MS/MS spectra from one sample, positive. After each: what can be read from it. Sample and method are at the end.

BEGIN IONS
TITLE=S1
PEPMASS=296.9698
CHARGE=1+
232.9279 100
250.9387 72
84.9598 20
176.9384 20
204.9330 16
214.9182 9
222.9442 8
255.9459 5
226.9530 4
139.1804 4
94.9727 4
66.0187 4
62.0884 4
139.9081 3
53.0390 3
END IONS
Reads as inorganic or metal-containing ion. Estimated probability 0.80. Eluted at 385 s.

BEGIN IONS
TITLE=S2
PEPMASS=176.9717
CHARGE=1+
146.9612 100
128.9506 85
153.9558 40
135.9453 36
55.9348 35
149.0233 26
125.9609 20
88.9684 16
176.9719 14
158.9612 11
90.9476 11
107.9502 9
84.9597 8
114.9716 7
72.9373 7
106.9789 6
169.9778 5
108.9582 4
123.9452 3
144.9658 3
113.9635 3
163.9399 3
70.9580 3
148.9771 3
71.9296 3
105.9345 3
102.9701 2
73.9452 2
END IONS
Reads as inorganic or metal-containing ion. Estimated probability 0.80. Eluted at 387 s.

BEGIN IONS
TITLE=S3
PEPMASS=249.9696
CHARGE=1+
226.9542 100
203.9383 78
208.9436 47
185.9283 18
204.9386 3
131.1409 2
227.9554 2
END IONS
Reads as inorganic or metal-containing ion. Estimated probability 0.80. Eluted at 387 s.

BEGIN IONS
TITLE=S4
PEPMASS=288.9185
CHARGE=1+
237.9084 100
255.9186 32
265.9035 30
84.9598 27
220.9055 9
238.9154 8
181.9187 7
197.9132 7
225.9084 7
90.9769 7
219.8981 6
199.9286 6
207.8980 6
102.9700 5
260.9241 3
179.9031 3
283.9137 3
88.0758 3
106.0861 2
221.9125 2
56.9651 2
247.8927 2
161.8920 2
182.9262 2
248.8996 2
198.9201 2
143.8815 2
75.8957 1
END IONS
Reads as inorganic or metal-containing ion. Estimated probability 0.80. Eluted at 387 s.

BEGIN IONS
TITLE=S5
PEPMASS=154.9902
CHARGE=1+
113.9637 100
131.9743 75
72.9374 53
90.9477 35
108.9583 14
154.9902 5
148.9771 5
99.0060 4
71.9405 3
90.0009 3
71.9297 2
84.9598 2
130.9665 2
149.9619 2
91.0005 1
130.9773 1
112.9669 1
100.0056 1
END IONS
Reads as inorganic or metal-containing ion. Estimated probability 0.80. Eluted at 390 s.

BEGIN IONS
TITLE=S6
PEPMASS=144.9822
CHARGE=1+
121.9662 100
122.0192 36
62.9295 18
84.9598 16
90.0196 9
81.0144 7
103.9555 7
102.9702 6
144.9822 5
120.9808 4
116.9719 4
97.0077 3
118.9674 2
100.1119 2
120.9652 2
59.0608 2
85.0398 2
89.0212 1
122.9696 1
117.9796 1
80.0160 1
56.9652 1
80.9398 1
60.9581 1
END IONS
Reads as inorganic or metal-containing ion. Estimated probability 0.80. Eluted at 390 s.

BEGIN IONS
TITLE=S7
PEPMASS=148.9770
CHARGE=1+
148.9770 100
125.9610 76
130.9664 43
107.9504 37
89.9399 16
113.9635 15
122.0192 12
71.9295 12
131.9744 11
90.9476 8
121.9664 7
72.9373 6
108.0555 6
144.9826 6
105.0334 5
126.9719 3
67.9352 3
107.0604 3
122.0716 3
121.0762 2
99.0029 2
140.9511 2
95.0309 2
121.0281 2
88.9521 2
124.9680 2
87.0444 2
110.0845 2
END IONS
Reads as inorganic or metal-containing ion. Estimated probability 0.80. Eluted at 390 s.

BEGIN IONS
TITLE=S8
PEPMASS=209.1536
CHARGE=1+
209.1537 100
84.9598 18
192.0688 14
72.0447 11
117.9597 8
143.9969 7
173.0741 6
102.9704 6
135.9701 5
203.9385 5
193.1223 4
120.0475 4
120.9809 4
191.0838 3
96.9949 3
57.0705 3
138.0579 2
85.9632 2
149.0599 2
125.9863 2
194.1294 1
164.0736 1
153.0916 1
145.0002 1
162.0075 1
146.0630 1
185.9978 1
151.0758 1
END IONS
Tentative composition C13H21O2+. The call may need more than this one scan. Eluted at 391 s.

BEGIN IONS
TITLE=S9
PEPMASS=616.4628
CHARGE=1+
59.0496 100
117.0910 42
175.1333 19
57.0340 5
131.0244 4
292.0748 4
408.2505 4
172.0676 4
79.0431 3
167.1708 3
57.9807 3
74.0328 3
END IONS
Main product ions: 175.1333 C9H19O3+, 117.0910 C6H13O2+, 59.0496 C3H7O+, 57.0340 C3H5O+. Likely PPG (10), CC(O)COC(C)COC(C)COC(C)COC(C)COC(C)COC(C)COC(C)COC(C)COC(C)CO (C30H62O11, [M+NH4]+). Estimated probability 0.80. Eluted at 394 s.
Ranked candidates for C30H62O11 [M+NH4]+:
- PPG (10), CC(O)COC(C)COC(C)COC(C)COC(C)COC(C)COC(C)COC(C)COC(C)COC(C)CO: 0.80
- CC(O)COC(C)COC(C)COC(C)COC(C)COCC(C)OCC(C)OCC(C)OCC(C)OCC(C)O: 0.06
- something else: 0.14

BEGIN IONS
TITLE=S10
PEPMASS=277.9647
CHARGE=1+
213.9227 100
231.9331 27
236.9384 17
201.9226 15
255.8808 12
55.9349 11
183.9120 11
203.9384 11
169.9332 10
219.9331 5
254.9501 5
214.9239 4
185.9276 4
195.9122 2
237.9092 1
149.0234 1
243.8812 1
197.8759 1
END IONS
Reads as inorganic or metal-containing ion. Estimated probability 0.80. Eluted at 396 s.

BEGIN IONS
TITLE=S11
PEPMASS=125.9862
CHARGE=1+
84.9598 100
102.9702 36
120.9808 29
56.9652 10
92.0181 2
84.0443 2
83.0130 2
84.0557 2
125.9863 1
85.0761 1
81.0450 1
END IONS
Reads as calcium adduct ion (CaC3H4NO2+). Estimated probability 0.65. Eluted at 396 s.

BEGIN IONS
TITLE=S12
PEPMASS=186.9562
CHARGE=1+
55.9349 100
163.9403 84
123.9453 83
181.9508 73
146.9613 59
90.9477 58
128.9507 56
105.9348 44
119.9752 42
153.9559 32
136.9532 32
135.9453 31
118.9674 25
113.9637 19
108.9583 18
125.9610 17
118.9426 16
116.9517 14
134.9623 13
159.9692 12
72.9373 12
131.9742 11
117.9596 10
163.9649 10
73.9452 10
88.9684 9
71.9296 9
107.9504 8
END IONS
Reads as inorganic or metal-containing ion. Estimated probability 0.80. Eluted at 397 s.

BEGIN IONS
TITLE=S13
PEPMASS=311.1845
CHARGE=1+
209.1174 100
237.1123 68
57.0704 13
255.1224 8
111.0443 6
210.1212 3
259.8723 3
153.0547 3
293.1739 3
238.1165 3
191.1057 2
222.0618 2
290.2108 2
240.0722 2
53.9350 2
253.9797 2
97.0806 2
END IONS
Peaks explained: 255.1224 C13H19O5+, 237.1123 C13H17O4+, 209.1174 C12H17O3+, 57.0704 C4H9+. Likely formula C17H26O5 ([M+H]+, ion C17H27O5+). Estimated probability 0.82. Eluted at 397 s.

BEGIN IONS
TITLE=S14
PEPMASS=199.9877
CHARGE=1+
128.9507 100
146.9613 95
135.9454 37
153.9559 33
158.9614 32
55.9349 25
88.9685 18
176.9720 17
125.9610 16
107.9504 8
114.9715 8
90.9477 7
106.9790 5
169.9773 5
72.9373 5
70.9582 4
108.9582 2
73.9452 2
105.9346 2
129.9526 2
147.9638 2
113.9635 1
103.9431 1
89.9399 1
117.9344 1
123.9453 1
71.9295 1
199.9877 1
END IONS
Reads as inorganic or metal-containing ion. Estimated probability 0.80. Eluted at 397 s.

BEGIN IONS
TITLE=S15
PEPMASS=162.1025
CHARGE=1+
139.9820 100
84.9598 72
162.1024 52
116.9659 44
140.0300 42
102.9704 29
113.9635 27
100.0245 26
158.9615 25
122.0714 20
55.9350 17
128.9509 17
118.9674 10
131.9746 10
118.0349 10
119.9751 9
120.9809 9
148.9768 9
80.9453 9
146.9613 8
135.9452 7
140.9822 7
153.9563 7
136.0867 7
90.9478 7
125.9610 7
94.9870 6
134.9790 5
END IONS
Reads as inorganic or metal-containing ion. Estimated probability 0.80. Eluted at 397 s.

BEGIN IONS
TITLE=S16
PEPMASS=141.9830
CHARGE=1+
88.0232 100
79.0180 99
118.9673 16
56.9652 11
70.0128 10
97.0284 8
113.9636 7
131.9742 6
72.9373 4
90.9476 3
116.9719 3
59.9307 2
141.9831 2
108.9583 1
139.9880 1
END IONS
Not annotated. Eluted at 398 s.

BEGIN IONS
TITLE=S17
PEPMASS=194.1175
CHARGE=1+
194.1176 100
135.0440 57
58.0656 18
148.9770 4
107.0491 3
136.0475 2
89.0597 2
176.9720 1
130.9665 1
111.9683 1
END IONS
Losses from the precursor: C3H9N to 135.0440. Peaks explained: 135.0440 C8H7O2+, 58.0656 C3H8N+. Likely formula C11H16NO2 ([M]+, ion C11H16NO2+). Estimated probability 0.88. Eluted at 398 s.
Ranked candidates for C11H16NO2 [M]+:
- (4-carboxyphenyl)methyl-trimethylazanium, C[N+](C)(C)Cc1ccc(C(=O)O)cc1: 0.56
- (3-carboxyphenyl)methyl-trimethylazanium, C[N+](C)(C)Cc1cccc(C(=O)O)c1: 0.06
- something else: 0.38

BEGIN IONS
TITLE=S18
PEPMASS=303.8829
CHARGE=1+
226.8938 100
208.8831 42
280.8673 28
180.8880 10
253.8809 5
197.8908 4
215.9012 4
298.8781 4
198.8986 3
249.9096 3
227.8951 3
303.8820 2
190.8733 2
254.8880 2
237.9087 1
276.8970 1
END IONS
Reads as inorganic or metal-containing ion. Estimated probability 0.80. Eluted at 399 s.

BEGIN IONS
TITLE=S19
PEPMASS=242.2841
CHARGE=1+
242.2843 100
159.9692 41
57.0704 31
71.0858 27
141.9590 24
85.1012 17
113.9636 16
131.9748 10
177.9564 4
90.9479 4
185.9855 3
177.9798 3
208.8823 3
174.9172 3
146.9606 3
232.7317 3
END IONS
Composition C16H36N+; not identified further. A better scan would help confirm this. Eluted at 399 s.

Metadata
Sample origin: Homo sapiens
Acquired on: Q Exactive
Sample metadata: material: serum (NIST SRM 1950); method: Luna 1.6 um C18 PS; extract: 80% ethanol; dose: dilution factor 125
Title: NIST Standard Reference Material Human Serum - Column Comparability
MassIVE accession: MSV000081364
